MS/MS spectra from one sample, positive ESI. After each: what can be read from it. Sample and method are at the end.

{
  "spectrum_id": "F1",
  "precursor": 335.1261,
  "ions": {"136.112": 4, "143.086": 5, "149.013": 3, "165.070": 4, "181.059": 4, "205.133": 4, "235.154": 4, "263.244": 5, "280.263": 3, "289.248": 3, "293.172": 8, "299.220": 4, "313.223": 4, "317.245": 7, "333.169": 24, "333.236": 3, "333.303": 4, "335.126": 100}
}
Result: Small ions: 143.086 C11H11+, 136.112 C9H14N+. tR 472 s.

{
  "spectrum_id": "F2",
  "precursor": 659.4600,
  "ions": {"155.108": [6, "C9H15O2+"], "223.145": 10, "252.128": 6, "269.152": 20, "274.139": 5, "323.298": 15, "333.142": 10, "334.121": 5, "334.148": 5, "335.277": [8, "C18H39O5+"], "336.270": [5, "C24H34N+"], "353.212": 8, "357.250": [10, "C20H34N2NaO2+"], "381.273": 13, "417.270": 10, "419.266": 5, "439.223": 6, "445.283": 5, "465.326": [9, "C27H45O6+"], "487.313": [7, "C26H44N2NaO5+"], "495.272": 6, "547.338": [9, "C28H48N2NaO7+"], "577.454": [6, "C32H62N2NaO5+ loss of C4H2O2"], "599.443": 11, "600.433": 12, "601.431": 5, "656.559": 5, "659.459": [100, "precursor"]}
}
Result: Ion formula probably C36H64N2NaO7+. The call may need more than this one scan. tR 637 s.

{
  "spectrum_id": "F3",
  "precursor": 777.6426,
  "ions": {"99.065": 8, "115.079": 8, "184.074": [100, "C5H15NO4P+"], "185.072": 9, "204.085": 7, "333.162": 5, "337.118": 7, "367.303": [5, "C26H39O+"], "408.269": 8, "463.293": 5, "589.547": [5, "C34H74N2O3P+"], "591.578": 13, "597.520": 5, "703.455": 8, "774.497": 13, "774.615": 10, "774.636": 5, "775.611": 5, "777.652": [13, "precursor"]}
}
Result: Ion formula probably C43H90N2O7P+. A better scan would help confirm this. tR 613 s.

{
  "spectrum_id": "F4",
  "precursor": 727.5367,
  "ions": {"149.020": 9, "163.153": 4, "184.074": [100, "C5H15NO4P+"], "185.075": 11, "248.132": 6, "260.166": [5, "C16H22NO2+"], "280.174": 4, "337.104": 24, "338.109": 9, "339.107": 7, "343.202": 4, "345.206": 5, "388.243": 8, "391.281": 9, "414.269": 5, "528.910": 5, "530.373": 5, "544.477": 5, "568.481": 6, "589.525": 5, "685.434": 6, "706.522": 6, "709.563": 8, "727.541": [24, "precursor"]}
}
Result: Tentatively the lipid SM 35:4;O3 (C40H75N2O7P, [M+H]+). tR 629 s.

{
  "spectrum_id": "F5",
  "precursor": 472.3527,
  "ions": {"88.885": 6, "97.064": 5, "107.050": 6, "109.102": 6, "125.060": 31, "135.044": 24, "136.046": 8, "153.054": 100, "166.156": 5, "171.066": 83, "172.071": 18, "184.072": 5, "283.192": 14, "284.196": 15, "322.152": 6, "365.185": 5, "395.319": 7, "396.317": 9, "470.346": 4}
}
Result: Small ions: 109.102 C8H13+, 107.050 C7H7O+. tR 620 s.

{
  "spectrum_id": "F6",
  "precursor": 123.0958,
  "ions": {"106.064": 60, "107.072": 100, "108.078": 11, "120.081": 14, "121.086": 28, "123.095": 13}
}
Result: Unassigned. tR 807 s.

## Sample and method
Source: Tunicata
MS platform: Bruker Maxis qTOF
Preparation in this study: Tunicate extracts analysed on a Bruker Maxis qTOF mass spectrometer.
Method: Bruker Maxis qTOF
Material: tunicate extract
Setting: South Africa marine collection
Title: South African Tunicate Collection
Tags: Tunicates
